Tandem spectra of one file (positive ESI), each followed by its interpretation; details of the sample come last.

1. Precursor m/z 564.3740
87.044 53 C4H7O2+
89.060 593 C4H9O2+
119.049 46 C8H7O+
121.064 354 C8H9O+
121.101 59 C9H13+
133.085 887 C6H13O3+
134.090 58
147.080 331 C10H11O+
148.085 89
149.095 46 C10H13O+
159.118 42
165.089 245
166.094 113
167.105 101 C10H15O2+
170.029 80 C3H8NO7+
175.099 46
177.126 813 C12H17O+
178.125 90
203.145 88
209.116 164 C12H17O3+
221.151 999
222.154 178
265.176 166
271.152 46
437.260 59
547.346 191 C28H51O10+ loss of NH3
548.352 51
564.369 100 precursor
Likely formula C28H50O10 ([M+NH4]+, ion C28H54NO10+). Class: Benzene and substituted derivatives. Confidence 0.97. Eluted at 5.5 min.
Chance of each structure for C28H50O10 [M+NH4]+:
- CC(C)(C)c1ccc(OCCOCCOCCOCCOCCOCCOCCOCCOCCO)cc1 (in silico) 0.19
- none of these 0.81

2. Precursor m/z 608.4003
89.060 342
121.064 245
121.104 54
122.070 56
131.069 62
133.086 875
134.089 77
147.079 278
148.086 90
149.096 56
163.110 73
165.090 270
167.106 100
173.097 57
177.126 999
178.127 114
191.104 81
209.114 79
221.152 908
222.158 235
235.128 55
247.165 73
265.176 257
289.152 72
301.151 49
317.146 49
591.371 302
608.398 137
Likely formula C30H54O11 ([M+NH4]+, ion C30H58NO11+). Eluted at 5.6 min.

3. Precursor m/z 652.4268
87.044 91 C4H7O2+
89.060 460 C4H9O2+
102.068 93
119.084 88 C9H11+
121.064 217 C8H9O+
124.081 91
133.085 517 C6H13O3+
136.920 158
147.079 89 C10H11O+
165.093 102
166.088 126
177.125 648
177.949 162
190.951 160
195.958 173
213.970 109
219.173 93 C15H23O+
221.153 999 C14H21O2+
222.153 125
266.182 126
305.108 131 C9H21O11+
311.127 179 C19H19O4+
323.118 342
341.130 572
359.140 328
447.036 94
635.398 188 C32H59O12+ loss of NH3
652.430 307 precursor
Ion formula probably C32H62NO12+. Confidence 0.78. Eluted at 5.6 min.

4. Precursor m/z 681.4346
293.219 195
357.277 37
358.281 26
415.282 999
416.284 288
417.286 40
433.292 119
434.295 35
Candidate ion formulas, none certain: C31H68N2NaO8P2+ (97% of fragment height). Eluted at 5.9 min.

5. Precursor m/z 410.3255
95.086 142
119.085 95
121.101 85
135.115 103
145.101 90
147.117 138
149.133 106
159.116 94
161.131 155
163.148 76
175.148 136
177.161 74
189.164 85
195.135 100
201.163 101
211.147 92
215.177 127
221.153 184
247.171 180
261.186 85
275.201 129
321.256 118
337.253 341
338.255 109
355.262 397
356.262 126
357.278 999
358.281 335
[M+NH4]+ of C24H40O4; probably Deoxycholic acid, CC(CCC(=O)O)C1CCC2C3CCC4CC(O)CCC4(C)C3CC(O)C12C or a near isomer. Some main peaks are unassigned, so the spectrum may be mixed. Eluted at 6.0 min.

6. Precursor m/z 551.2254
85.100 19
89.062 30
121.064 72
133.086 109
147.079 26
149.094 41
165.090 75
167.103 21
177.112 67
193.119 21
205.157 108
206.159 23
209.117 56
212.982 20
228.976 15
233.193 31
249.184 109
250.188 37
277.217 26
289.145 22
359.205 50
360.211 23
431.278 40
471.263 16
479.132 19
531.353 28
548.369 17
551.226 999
Low-mass fragments fit 133.086 C6H13O3+, 85.100 C6H13+. Eluted at 6.1 min.

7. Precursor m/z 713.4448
89.060 7 C4H9O2+
133.086 9 C6H13O3+
177.111 6 C8H17O4+
713.445 999 precursor
Likely formula C36H66O12 ([M+Na]+, ion C36H66NaO12+). Another ion of the same compound would help confirm this. Confidence 0.89. Eluted at 6.1 min.

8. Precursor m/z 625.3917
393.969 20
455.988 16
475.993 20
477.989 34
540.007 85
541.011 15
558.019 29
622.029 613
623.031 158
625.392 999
Ion formula probably C32H58NaO10+. Another ion of the same compound would help confirm this. Eluted at 6.1 min.

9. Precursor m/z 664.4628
87.044 92 C4H7O2+
89.060 450 C4H9O2+
90.063 29
131.069 141 C6H11O3+
133.085 999 C6H13O3+
134.088 76
149.095 25
175.096 119 C8H15O4+
177.111 489 C8H17O4+
178.115 47
191.105 39
193.123 26
209.116 32
219.122 49 C10H19O5+
221.136 111
233.189 57 C16H25O+
259.205 81 C18H27O+
265.162 59
303.232 39
309.189 44 C14H29O7+
353.215 37
365.269 43 C22H37O4+
522.306 70
522.808 47
581.367 98
582.366 41
647.435 52 C34H63O11+ loss of NH3
664.459 48 precursor
Ion formula probably C34H66NO11+. Confidence 0.69. Eluted at 6.1 min.
Chance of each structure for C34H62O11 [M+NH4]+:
- Oxtoxynol-10, CC(C)(C)CC(C)(C)c1ccc(OCCOCCOCCOCCOCCOCCOCCOCCOCCOCCO)cc1 0.35
- CCCCCCCCc1ccc(OCCOCCOCCOCCOCCOCCOCCOCCOCCOCCO)cc1 0.08
- CCCCCCCCc1ccccc1OCCOCCOCCOCCOCCOCCOCCOCCOCCOCCO 0.06
- CC(C)(C)c1ccc(OCCOCCOCCOCCOCCOCCOCCOCCOCCOCCO)c(C(C)(C)C)c1 0.06
- CCCCCC(C)(C)c1ccc(OCCOCCOCCOCCOCCOCCOCCOCCOCCOCCO)cc1 0.05
- none of these 0.40

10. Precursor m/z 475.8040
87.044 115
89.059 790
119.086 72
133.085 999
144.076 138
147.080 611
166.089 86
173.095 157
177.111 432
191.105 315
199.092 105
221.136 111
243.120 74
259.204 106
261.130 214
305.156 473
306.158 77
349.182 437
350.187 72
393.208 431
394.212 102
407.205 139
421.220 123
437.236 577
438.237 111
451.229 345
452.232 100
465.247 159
Low-mass fragments fit 144.076 C5H10N3O2+, 133.085 C6H13O3+, 119.086 C9H11+, 89.059 C4H9O2+, 87.044 C4H7O2+. Eluted at 6.1 min.

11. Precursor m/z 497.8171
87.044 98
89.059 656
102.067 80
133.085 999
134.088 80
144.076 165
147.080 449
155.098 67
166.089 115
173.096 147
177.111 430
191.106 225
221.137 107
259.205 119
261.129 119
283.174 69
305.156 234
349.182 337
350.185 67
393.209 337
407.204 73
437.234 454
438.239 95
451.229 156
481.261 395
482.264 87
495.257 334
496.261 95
Low-mass fragments fit 144.076 C5H10N3O2+, 133.085 C6H13O3+, 89.059 C4H9O2+, 87.044 C4H7O2+. Eluted at 6.1 min.

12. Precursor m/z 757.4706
89.059 10 C4H9O2+
133.086 19 C6H13O3+
177.112 12 C8H17O4+
610.361 11
610.862 11
757.470 999 precursor
Likely formula C38H70O13 ([M+Na]+, ion C38H70NaO13+). Another ion of the same compound would help confirm this. Confidence 0.83. Eluted at 6.2 min.

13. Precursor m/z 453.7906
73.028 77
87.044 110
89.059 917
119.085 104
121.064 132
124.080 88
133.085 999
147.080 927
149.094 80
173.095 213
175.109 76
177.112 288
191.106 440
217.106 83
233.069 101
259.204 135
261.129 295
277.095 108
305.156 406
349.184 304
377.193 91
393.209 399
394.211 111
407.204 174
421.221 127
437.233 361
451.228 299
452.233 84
Low-mass fragments fit 133.085 C6H13O3+, 121.064 C8H9O+, 119.085 C9H11+, 89.059 C4H9O2+, 73.028 C3H5O2+. Eluted at 6.2 min.

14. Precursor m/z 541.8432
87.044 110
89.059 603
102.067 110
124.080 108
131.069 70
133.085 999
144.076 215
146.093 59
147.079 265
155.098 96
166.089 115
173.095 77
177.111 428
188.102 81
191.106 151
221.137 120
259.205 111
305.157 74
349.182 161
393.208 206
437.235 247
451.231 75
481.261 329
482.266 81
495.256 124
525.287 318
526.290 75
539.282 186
Low-mass fragments fit 144.076 C5H10N3O2+, 133.085 C6H13O3+, 89.059 C4H9O2+, 87.044 C4H7O2+. Eluted at 6.2 min.

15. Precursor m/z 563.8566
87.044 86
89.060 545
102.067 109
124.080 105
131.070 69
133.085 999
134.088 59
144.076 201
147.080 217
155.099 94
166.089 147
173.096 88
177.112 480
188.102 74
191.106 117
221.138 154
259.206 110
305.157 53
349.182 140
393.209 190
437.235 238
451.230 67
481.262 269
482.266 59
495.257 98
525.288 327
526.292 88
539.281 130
Low-mass fragments fit 144.076 C5H10N3O2+, 133.085 C6H13O3+, 131.070 C6H11O3+, 89.060 C4H9O2+, 87.044 C4H7O2+. Eluted at 6.2 min.

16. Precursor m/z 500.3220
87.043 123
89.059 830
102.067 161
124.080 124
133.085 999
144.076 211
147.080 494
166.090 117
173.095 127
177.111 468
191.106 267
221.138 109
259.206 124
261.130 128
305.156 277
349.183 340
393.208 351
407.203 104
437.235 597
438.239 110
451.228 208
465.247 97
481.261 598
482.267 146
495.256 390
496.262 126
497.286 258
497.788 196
Low-mass fragments fit 144.076 C5H10N3O2+, 133.085 C6H13O3+, 89.059 C4H9O2+, 87.043 C4H7O2+. Eluted at 6.2 min.

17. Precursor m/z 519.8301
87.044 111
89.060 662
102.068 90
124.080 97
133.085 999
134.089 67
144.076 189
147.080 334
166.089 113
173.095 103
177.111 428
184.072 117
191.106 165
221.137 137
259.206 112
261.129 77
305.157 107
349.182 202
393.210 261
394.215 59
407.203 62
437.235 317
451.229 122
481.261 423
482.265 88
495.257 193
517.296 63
Low-mass fragments fit 144.076 C5H10N3O2+, 133.085 C6H13O3+, 89.060 C4H9O2+, 87.044 C4H7O2+. Eluted at 6.2 min.

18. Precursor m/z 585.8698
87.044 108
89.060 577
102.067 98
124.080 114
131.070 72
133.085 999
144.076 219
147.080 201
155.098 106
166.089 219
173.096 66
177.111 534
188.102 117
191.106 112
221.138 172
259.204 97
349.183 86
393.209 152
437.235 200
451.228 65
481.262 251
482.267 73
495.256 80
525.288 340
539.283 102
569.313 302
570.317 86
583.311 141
Low-mass fragments fit 144.076 C5H10N3O2+, 133.085 C6H13O3+, 131.070 C6H11O3+, 89.060 C4H9O2+, 87.044 C4H7O2+. Eluted at 6.2 min.

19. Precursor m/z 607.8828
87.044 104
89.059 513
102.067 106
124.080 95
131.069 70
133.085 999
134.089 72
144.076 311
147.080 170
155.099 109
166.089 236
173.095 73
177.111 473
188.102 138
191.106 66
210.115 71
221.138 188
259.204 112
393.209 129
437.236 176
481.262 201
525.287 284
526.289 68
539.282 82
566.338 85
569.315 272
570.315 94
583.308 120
Low-mass fragments fit 144.076 C5H10N3O2+, 133.085 C6H13O3+, 89.059 C4H9O2+, 87.044 C4H7O2+. Eluted at 6.2 min.

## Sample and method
Sample origin: Homo sapiens
Acquired on: maXis
Preparation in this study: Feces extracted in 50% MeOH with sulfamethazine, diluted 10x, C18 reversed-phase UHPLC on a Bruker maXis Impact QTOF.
Method: C18 RP-UHPLC, Bruker maXis Impact
Treatment: with buffer
Material: feces
Extract: 50% methanol
Clinical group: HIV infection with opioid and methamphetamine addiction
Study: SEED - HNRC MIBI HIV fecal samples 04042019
